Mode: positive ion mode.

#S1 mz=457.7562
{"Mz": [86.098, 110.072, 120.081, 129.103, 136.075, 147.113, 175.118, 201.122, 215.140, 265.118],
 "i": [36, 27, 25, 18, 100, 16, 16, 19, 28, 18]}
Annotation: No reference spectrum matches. No confident formula. Small ions: 147.113 C6H15N2O2+. It comes off at 3.1 min.

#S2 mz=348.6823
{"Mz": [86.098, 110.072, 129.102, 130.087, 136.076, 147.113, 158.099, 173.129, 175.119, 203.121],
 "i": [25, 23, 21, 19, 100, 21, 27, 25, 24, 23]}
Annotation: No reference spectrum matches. No confident formula. Small ions: 147.113 C6H15N2O2+, 130.087 C6H12NO2+. It comes off at 2.8 min.

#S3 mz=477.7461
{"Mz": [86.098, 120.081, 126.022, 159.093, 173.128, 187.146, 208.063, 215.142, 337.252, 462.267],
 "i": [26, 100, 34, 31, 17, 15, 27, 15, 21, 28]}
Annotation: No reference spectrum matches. No confident formula. It comes off at 3.8 min.

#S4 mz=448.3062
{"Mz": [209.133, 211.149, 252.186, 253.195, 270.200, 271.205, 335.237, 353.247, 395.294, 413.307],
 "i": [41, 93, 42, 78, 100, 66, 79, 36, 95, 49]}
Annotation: The ion is C26H42NO5+. It comes off at 4.5 min.

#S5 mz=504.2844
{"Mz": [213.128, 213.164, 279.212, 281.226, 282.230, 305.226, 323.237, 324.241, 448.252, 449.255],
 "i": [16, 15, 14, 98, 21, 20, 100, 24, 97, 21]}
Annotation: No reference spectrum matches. No confident formula. It comes off at 4.0 min.

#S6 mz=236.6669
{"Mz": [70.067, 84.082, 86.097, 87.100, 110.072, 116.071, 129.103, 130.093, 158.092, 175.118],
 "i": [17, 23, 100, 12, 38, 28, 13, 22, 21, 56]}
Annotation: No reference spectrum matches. No confident formula. It comes off at 3.0 min.

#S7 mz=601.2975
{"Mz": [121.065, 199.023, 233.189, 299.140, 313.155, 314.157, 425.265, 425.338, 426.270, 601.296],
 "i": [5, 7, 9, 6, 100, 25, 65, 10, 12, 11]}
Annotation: Best ion formula, uncertain: C31H46NaO10+. Another ion of the same compound would help confirm this. It comes off at 6.7 min.

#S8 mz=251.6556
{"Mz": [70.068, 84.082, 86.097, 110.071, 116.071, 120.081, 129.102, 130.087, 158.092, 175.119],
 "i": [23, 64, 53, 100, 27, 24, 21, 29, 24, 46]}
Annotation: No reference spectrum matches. No confident formula. It comes off at 2.7 min.

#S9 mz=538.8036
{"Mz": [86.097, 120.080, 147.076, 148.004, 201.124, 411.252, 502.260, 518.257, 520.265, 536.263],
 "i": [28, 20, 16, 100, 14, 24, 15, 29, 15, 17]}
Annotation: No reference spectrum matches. No confident formula. Small ions: 147.076 C5H11N2O3+, 86.097 C5H12N+. Commonly read as 86.097 (leucine or isoleucine immonium), though other structures fit. It comes off at 4.1 min.

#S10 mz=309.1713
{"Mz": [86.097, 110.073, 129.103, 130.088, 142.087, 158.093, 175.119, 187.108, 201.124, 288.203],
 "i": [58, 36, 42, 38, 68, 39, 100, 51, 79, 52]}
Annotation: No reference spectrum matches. No confident formula. Small ions: 158.093 C6H12N3O2+, 142.087 C7H12NO2+. It comes off at 2.7 min.

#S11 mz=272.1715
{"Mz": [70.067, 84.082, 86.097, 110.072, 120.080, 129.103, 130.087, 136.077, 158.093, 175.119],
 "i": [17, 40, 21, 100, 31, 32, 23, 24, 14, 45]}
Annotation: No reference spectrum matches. No confident formula. Small ions: 110.072 C5H8N3+. Commonly read as 110.072 (histidine immonium), though other structures fit. It comes off at 2.8 min.

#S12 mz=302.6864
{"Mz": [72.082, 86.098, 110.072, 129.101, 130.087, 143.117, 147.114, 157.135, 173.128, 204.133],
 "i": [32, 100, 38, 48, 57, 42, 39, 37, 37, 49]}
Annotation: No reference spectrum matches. No confident formula. It comes off at 2.5 min.

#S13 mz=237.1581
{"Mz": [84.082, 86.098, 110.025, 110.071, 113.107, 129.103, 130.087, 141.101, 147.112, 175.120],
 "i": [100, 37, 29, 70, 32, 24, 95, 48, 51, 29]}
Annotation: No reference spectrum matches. No confident formula. Small ions: 147.112 C6H15N2O2+, 130.087 C6H12NO2+. It comes off at 2.7 min.

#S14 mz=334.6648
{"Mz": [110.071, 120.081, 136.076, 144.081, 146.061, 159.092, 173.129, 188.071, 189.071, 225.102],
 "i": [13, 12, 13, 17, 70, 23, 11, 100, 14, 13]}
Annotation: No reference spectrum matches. No confident formula. Small ions: 110.071 C5H8N3+. It comes off at 2.4 min.

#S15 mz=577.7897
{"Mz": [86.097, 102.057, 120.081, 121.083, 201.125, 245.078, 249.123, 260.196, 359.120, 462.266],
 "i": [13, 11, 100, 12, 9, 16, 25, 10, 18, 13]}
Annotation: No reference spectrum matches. No confident formula. Small ions: 86.097 C5H12N+. It comes off at 3.8 min.

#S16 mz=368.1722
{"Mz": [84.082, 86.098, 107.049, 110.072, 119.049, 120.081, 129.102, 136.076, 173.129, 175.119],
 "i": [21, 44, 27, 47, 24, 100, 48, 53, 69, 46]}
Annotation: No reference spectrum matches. Formula candidates: C19H22N5O3+ 0.51. Top candidate: [M+H]+ of C19H21N5O3. If C19H22N5O3+: main product ions: 175.119 C6H15N4O2+, 119.049 C8H7O+, 110.072 C5H8N3+, 107.049 C7H7O+. It comes off at 3.4 min.

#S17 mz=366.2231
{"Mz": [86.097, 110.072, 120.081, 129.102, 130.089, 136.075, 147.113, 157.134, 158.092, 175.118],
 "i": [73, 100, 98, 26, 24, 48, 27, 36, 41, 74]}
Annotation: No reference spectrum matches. No confident formula. Small ions: 158.092 C6H12N3O2+, 157.134 C8H17N2O+, 147.113 C6H15N2O2+, 110.072 C5H8N3+, 86.097 C5H12N+. Commonly read as 110.072 (histidine immonium), 86.097 (leucine or isoleucine immonium), though other structures fit. It comes off at 3.0 min.

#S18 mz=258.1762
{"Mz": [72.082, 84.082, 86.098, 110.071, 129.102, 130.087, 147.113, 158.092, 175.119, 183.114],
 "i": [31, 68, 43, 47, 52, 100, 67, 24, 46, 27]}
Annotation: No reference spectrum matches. No confident formula. It comes off at 2.7 min.

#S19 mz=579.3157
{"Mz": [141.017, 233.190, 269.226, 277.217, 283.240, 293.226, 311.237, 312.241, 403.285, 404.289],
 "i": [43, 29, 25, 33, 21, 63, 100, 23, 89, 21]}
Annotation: Best ion formula, uncertain: C31H47O10+. (p = 0.88). It comes off at 6.7 min.
Peaks: 233.190 C16H25O+; 269.226 C20H29+; 277.217 C18H29O2+; 311.237 C22H31O+; 403.285 C25H39O4+

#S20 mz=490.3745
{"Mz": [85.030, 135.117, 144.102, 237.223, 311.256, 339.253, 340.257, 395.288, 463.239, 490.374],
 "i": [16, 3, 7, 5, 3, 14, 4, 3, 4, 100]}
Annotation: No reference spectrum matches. No confident formula. Small ions: 144.102 C7H14NO2+, 135.117 C10H15+. It comes off at 5.2 min.

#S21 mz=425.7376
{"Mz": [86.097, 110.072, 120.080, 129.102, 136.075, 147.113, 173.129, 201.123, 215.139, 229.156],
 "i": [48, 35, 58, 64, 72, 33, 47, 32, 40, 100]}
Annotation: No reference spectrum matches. No confident formula. Small ions: 173.129 C8H17N2O2+, 147.113 C6H15N2O2+, 110.072 C5H8N3+. Commonly read as 110.072 (histidine immonium), though other structures fit. It comes off at 3.0 min.

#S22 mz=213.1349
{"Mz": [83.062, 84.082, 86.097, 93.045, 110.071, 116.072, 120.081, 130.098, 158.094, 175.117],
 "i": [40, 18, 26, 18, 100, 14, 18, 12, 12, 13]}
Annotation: Likely formula C9H16N4O2 ([M+H]+, ion C9H17N4O2+). Likely class: Carboxylic acids and derivatives. This scan alone may not settle the call. (p = 0.87). It comes off at 3.0 min.
Possible structures for C9H16N4O2 [M+H]+ (probability): 3-aminopropyl (2S)-2-amino-3-(1H-imidazol-5-yl)propanoate, NCCCOC(=O)C(N)Cc1cnc[nH]1, p=0.10; NC(Cc1cnc[nH]1)C(=O)NCCCO (in silico), p=0.05; none of these, p=0.85
Peaks: 86.097 C5H12N+; 93.045 C5H5N2+; 110.071 C5H8N3+; 116.072 C5H10NO2+ (C4H7N3 lost); 130.098 C5H12N3O+ (C4H5NO lost)

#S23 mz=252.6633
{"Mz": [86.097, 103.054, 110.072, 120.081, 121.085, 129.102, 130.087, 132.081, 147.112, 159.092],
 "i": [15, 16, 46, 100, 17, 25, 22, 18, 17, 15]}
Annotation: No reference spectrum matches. No confident formula. It comes off at 3.2 min.

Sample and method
Species: Mus musculus
Instrument: impact
Method: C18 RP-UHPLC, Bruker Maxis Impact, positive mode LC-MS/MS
